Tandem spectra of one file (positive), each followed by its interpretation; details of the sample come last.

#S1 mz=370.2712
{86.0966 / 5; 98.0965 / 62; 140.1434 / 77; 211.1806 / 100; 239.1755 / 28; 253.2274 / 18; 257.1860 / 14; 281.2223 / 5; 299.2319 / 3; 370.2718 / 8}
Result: Ion formula probably C19H36N3O4+. This scan alone may not settle the call. tR 190 s.
Peaks:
- 86.0966: C5H12N+
- 98.0965: C6H12N+
- 140.1434: C9H18N+
- 211.1806: C12H23N2O+
- 239.1755: C13H23N2O2+
- 253.2274: C15H29N2O+
- 257.1860: C13H25N2O3+
- 281.2223: C16H29N2O2+ (C3H7NO2 lost)
- 370.2718: C19H36N3O4+ (precursor)

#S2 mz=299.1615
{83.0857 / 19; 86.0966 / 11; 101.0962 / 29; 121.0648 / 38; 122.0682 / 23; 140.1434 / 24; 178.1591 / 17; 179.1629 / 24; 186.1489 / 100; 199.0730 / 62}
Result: Small ions: 140.1434 C9H18N+, 86.0966 C5H12N+, 83.0857 C6H11+. tR 194 s.

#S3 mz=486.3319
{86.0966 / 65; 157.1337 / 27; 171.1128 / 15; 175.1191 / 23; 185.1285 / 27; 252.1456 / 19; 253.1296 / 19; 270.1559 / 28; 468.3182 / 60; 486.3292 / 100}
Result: Small ions: 86.0966 C5H12N+. Often a marker: 86.0966 (leucine or isoleucine immonium); isomers are possible. tR 179 s.

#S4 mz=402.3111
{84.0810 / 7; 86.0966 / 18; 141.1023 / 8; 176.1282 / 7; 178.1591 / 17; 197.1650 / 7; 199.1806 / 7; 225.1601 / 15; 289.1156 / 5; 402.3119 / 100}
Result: Small ions: 86.0966 C5H12N+, 84.0810 C5H10N+. Often a marker: 86.0966 (leucine or isoleucine immonium), 84.0810 (lysine or pipecolate immonium); isomers are possible. Tentative formulas, best first: C24H40N3O2+ (83% of fragment height). tR 194 s.

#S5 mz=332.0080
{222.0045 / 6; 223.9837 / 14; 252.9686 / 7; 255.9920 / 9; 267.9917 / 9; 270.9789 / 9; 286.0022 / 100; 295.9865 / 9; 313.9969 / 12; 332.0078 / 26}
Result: Ion formula probably C12H14NO4S3+. This scan alone may not settle the call. tR 183 s.
Peaks:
- 222.0045: C10H8NOS2+
- 223.9837: C9H6NO2S2+
- 255.9920: C10H10NOS3+ (C2H4O3 lost)
- 267.9917: C11H10NOS3+ (CH2O2 + H2O lost)
- 286.0022: C11H12NO2S3+ (CH2O2 lost)
- 295.9865: C12H10NO2S3+ (2 H2O lost)
- 313.9969: C12H12NO3S3+ (H2O lost)
- 332.0078: C12H14NO4S3+ (precursor)

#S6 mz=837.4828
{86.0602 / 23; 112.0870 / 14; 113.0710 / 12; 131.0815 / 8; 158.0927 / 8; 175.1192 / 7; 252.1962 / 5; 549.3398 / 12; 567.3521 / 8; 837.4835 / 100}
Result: Small ions: 131.0815 C5H11N2O2+, 113.0710 C5H9N2O+, 86.0602 C4H8NO+. tR 187 s.

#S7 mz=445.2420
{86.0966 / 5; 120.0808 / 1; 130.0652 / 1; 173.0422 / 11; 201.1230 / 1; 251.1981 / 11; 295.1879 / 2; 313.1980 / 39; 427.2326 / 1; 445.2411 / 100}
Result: Small ions: 86.0966 C5H12N+. Tentative formulas, best first: C21H34N4NaO5+ (100% of fragment height). tR 179 s.

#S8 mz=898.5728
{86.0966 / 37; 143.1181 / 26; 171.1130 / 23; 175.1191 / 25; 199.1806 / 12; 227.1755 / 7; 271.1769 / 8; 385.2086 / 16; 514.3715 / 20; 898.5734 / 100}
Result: Small ions: 86.0966 C5H12N+. Often a marker: 86.0966 (leucine or isoleucine immonium); isomers are possible. tR 178 s.

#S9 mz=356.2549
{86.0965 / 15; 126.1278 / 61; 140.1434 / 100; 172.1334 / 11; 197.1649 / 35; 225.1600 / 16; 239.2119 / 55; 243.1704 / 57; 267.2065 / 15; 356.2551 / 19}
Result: Ion formula probably C18H34N3O4+. tR 177 s.
Peaks:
- 86.0965: C5H12N+
- 126.1278: C8H16N+
- 140.1434: C9H18N+
- 172.1334: C9H18NO2+
- 197.1649: C11H21N2O+
- 225.1600: C12H21N2O2+
- 239.2119: C14H27N2O+
- 243.1704: C12H23N2O3+
- 267.2065: C15H27N2O2+ (C3H7NO2 lost)
- 356.2551: C18H34N3O4+ (precursor)

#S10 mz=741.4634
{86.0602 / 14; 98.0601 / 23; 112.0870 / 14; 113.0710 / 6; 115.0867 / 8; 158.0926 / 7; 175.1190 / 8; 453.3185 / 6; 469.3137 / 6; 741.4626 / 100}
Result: Small ions: 115.0867 C5H11N2O+, 113.0710 C5H9N2O+, 86.0602 C4H8NO+. tR 198 s.

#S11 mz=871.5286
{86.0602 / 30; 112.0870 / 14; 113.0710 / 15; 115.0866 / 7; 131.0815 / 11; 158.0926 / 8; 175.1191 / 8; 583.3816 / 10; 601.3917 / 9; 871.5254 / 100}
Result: Small ions: 131.0815 C5H11N2O2+, 115.0866 C5H11N2O+, 113.0710 C5H9N2O+, 86.0602 C4H8NO+. tR 198 s.

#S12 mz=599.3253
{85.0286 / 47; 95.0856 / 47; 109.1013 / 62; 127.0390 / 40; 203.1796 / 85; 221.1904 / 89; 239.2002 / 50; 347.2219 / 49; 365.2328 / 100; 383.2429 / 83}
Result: Small ions: 109.1013 C8H13+, 95.0856 C7H11+, 85.0286 C4H5O2+. tR 195 s.

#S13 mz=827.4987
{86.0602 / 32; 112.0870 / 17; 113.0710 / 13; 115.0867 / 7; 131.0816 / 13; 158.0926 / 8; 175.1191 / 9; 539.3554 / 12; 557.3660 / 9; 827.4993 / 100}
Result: Small ions: 131.0816 C5H11N2O2+, 115.0867 C5H11N2O+, 113.0710 C5H9N2O+, 86.0602 C4H8NO+. tR 197 s.

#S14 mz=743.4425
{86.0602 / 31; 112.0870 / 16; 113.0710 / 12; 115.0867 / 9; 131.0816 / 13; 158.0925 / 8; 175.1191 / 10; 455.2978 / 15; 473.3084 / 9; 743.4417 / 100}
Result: Small ions: 131.0816 C5H11N2O2+, 115.0867 C5H11N2O+, 113.0710 C5H9N2O+, 86.0602 C4H8NO+. tR 182 s.

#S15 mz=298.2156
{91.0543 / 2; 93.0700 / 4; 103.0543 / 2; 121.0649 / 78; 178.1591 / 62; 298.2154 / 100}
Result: Likely formula C20H27NO ([M+H]+, ion C20H28NO+). Class: Benzene and substituted derivatives. tR 195 s.
Peaks:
- 93.0700: C7H9+
- 121.0649: C8H9O+
- 178.1591: C12H20N+
- 298.2154: C20H28NO+ (precursor)
Ranked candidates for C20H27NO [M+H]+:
- 4-[2-(6-phenylhexylamino)ethyl]phenol, Oc1ccc(CCNCCCCCCc2ccccc2)cc1 (48%)
- other (52%)

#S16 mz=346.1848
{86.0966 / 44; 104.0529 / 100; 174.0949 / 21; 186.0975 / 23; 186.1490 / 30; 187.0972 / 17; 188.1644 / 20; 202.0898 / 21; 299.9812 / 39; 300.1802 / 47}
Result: Losses from the precursor: CH2O2 to 300.1802. Small ions: 86.0966 C5H12N+. Often a marker: 86.0966 (leucine or isoleucine immonium); isomers are possible. tR 185 s.

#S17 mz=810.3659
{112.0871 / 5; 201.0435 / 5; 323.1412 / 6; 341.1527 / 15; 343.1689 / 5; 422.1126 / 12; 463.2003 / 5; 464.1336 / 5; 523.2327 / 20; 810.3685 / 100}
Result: Unassigned. tR 199 s.

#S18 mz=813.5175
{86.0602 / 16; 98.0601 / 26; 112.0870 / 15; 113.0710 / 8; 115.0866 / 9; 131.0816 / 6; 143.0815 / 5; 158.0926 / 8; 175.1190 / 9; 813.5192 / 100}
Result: Ion formula probably C37H69N10O10+. tR 192 s.
Peaks:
- 86.0602: C4H8NO+
- 98.0601: C5H8NO+
- 112.0870: C5H10N3+
- 113.0710: C5H9N2O+
- 115.0866: C5H11N2O+
- 131.0816: C5H11N2O2+
- 143.0815: C6H11N2O2+
- 158.0926: C6H12N3O2+
- 175.1190: C6H15N4O2+
- 813.5192: C37H69N10O10+ (precursor)

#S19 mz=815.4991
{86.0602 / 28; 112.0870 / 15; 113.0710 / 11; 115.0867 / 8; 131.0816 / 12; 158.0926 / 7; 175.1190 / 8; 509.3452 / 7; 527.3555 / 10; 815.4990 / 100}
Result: Small ions: 131.0816 C5H11N2O2+, 115.0867 C5H11N2O+, 113.0710 C5H9N2O+, 86.0602 C4H8NO+. tR 176 s.

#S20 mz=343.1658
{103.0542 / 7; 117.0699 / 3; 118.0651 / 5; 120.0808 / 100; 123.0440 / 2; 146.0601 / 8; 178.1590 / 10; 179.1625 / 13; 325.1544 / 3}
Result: Likely formula C19H22N2O4 ([M+H]+, ion C19H23N2O4+). tR 179 s.
Peaks:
- 103.0542: C8H7+
- 118.0651: C8H8N+
- 120.0808: C8H10N+
- 146.0601: C9H8NO+

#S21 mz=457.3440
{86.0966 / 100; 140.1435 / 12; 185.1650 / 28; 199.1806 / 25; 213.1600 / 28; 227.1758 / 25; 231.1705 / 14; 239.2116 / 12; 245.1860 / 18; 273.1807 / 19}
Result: Small ions: 140.1435 C9H18N+, 86.0966 C5H12N+. Often a marker: 86.0966 (leucine or isoleucine immonium); isomers are possible. Tentative formulas, best first: C28H45N2O3+ (90% of fragment height). tR 178 s.

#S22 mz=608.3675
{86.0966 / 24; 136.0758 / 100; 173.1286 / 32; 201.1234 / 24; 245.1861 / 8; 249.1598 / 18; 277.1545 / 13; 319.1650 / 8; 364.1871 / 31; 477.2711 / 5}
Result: Likely formula C30H49N5O8 ([M+H]+, ion C30H50N5O8+). tR 188 s.
Peaks:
- 86.0966: C5H12N+
- 136.0758: C8H10NO+
- 173.1286: C8H17N2O2+
- 201.1234: C9H17N2O3+
- 245.1861: C12H25N2O3+
- 249.1598: C14H21N2O2+
- 277.1545: C15H21N2O3+
- 319.1650: C17H23N2O4+
- 364.1871: C18H26N3O5+
- 477.2711: C24H37N4O6+

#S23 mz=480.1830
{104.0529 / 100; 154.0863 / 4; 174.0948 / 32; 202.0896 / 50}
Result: Tentative formulas, best first: C27H30NO5S+ (100% of fragment height). tR 195 s.

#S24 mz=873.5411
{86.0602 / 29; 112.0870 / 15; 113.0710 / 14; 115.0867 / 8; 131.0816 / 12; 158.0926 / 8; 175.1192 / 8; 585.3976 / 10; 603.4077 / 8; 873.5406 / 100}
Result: Small ions: 131.0816 C5H11N2O2+, 115.0867 C5H11N2O+, 113.0710 C5H9N2O+, 86.0602 C4H8NO+. tR 188 s.

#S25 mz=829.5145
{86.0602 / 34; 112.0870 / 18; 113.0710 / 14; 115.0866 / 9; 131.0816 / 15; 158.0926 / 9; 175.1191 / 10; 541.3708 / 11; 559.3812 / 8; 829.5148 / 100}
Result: Small ions: 131.0816 C5H11N2O2+, 115.0866 C5H11N2O+, 113.0710 C5H9N2O+, 86.0602 C4H8NO+. tR 195 s.

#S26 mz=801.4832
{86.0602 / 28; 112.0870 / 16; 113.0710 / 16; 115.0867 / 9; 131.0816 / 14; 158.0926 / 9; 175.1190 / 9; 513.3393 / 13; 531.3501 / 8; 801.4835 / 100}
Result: Small ions: 131.0816 C5H11N2O2+, 115.0867 C5H11N2O+, 113.0710 C5H9N2O+, 86.0602 C4H8NO+. tR 187 s.

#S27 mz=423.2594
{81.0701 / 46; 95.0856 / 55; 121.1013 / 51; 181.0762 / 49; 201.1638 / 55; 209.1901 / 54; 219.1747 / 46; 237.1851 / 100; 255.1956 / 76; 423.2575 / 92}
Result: Small ions: 121.1013 C9H13+, 95.0856 C7H11+, 81.0701 C6H9+. tR 181 s.

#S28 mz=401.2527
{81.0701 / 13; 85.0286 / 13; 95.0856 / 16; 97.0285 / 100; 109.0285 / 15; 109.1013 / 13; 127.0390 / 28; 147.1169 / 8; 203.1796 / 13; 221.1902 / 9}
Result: Likely formula C21H36O7 ([M+H]+, ion C21H37O7+). This scan alone may not settle the call. tR 197 s.
Peaks:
- 81.0701: C6H9+
- 85.0286: C4H5O2+
- 95.0856: C7H11+
- 97.0285: C5H5O2+
- 109.0285: C6H5O2+
- 109.1013: C8H13+
- 127.0390: C6H7O3+
- 147.1169: C11H15+
- 203.1796: C15H23+
- 221.1902: C15H25O+

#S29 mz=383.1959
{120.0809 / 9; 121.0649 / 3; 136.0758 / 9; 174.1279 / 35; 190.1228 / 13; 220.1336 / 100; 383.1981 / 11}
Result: Small ions: 174.1279 C12H16N+, 120.0809 C8H10N+. Tentative formulas, best first: C22H27N2O4+ (97% of fragment height). tR 197 s.

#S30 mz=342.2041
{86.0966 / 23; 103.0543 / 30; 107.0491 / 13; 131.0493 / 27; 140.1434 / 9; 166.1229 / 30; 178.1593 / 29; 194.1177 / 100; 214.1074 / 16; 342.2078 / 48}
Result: Ion formula probably C16H28N3O5+. This scan alone may not settle the call. tR 184 s.
Peaks:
- 86.0966: C5H12N+
- 103.0543: C8H7+
- 107.0491: C7H7O+
- 131.0493: C9H7O+
- 140.1434: C9H18N+
- 166.1229: C10H16NO+
- 178.1593: C12H20N+
- 194.1177: C11H16NO2+
- 214.1074: C10H16NO4+

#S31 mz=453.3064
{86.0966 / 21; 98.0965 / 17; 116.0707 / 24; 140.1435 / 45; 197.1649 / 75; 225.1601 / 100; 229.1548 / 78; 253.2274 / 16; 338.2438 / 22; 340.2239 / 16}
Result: Ion formula probably C23H41N4O5+. tR 177 s.
Peaks:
- 86.0966: C5H12N+
- 98.0965: C6H12N+
- 116.0707: C5H10NO2+
- 140.1435: C9H18N+
- 197.1649: C11H21N2O+
- 225.1601: C12H21N2O2+
- 229.1548: C11H21N2O3+
- 253.2274: C15H29N2O+
- 338.2438: C18H32N3O3+
- 340.2239: C17H30N3O4+

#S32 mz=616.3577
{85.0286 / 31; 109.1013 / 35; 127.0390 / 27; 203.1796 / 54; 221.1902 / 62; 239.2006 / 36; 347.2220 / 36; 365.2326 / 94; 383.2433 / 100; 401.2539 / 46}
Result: Likely formula C27H50O14 ([M+NH4]+, ion C27H54NO14+). tR 195 s.
Peaks:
- 85.0286: C4H5O2+
- 109.1013: C8H13+
- 127.0390: C6H7O3+
- 203.1796: C15H23+
- 221.1902: C15H25O+
- 239.2006: C15H27O2+

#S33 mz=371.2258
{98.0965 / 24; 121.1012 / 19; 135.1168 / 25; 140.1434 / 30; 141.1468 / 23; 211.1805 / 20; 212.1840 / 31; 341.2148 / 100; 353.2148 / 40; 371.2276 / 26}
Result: Losses from the precursor: H2O to 353.2148, CH2O to 341.2148. Small ions: 140.1434 C9H18N+, 135.1168 C10H15+, 121.1012 C9H13+, 98.0965 C6H12N+. tR 189 s.

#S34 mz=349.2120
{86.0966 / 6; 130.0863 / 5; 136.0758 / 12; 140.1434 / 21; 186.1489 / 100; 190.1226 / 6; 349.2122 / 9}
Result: Ion formula probably C19H29N2O4+. tR 180 s.
Peaks:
- 86.0966: C5H12N+
- 130.0863: C6H12NO2+
- 136.0758: C8H10NO+
- 140.1434: C9H18N+
- 186.1489: C10H20NO2+
- 190.1226: C12H16NO+
- 349.2122: C19H29N2O4+ (precursor)

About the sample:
Organism: Amycolatopsis
Acquired on: Q-Exactive
Study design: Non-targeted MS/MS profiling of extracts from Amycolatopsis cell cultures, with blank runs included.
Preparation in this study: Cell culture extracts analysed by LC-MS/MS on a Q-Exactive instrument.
Material: cell culture extract
Method: Q-Exactive LC-MS/MS
Project: Amycolatopsis Extracts
